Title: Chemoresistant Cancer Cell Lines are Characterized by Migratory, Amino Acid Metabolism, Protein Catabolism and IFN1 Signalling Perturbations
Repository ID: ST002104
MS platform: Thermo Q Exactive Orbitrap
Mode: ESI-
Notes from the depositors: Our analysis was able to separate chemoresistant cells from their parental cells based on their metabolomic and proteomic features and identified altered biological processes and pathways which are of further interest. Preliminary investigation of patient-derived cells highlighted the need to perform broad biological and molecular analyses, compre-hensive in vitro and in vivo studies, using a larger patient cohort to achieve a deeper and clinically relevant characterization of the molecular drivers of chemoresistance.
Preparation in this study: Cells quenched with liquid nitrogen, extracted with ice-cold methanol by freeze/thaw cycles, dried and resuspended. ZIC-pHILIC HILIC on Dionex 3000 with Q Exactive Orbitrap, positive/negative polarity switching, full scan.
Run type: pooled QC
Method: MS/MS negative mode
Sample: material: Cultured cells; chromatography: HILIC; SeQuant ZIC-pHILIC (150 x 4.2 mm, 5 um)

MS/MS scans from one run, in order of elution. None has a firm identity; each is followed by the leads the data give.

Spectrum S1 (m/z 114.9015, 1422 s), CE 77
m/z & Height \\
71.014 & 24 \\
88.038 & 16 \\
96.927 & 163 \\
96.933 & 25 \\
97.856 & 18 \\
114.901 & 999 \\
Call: Reads as inorganic or metal-containing ion.

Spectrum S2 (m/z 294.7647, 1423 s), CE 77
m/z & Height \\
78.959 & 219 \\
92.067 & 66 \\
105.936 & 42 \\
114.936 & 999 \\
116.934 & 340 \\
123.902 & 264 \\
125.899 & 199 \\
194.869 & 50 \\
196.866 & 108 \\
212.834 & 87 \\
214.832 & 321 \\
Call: Reads as inorganic or metal-containing ion.

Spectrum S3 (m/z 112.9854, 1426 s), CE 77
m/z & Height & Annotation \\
58.970 & 40 &  \\
68.996 & 999 & CF3- (CO2 lost) \\
92.069 & 59 &  \\
107.059 & 56 &  \\
Call: Tentatively Trifluoroacetic acid, O=C(O)C(F)(F)F (C2HF3O2, [M-H]-). Likely class: Carboxylic acids and derivatives.
Candidates for C2HF3O2 [M-H]-, with the chance of each: Trifluoroacetic acid, O=C(O)C(F)(F)F, p=60%; 2,2-difluoro-2-hydroxyacetyl fluoride, O=C(F)C(O)(F)F, p=7%; 3,3,4-trifluorodioxetane, FC1OOC1(F)F, p=5%; not listed, p=28%
